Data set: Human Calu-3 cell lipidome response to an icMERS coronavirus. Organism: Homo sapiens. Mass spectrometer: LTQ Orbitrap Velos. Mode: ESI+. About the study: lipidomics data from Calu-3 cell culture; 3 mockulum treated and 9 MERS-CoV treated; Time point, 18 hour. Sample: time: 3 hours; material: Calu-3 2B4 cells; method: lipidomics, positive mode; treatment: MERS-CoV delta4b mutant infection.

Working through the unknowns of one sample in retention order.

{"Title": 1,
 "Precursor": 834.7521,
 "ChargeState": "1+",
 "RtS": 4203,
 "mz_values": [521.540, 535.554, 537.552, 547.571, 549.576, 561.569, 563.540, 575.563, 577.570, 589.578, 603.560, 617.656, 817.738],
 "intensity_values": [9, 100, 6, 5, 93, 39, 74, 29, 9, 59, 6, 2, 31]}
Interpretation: Tentative composition C52H100NO6+.

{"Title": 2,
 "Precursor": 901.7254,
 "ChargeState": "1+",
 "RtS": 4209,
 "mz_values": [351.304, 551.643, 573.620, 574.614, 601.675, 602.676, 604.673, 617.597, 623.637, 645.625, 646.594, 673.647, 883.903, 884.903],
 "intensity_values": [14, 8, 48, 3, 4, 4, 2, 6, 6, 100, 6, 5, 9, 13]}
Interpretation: Tentative composition C57H98NaO6+. A better scan would help confirm this.

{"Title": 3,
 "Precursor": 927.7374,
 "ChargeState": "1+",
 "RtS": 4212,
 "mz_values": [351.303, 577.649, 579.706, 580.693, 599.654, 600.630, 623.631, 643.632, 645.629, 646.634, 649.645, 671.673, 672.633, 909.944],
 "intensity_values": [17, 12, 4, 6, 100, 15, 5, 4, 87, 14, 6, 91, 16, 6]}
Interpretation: The ion is C59H100NaO6+. Likely class: Glycerolipids. A better scan would help confirm this.
Peak formulas, by exact mass: 671.673: C46H87O2+
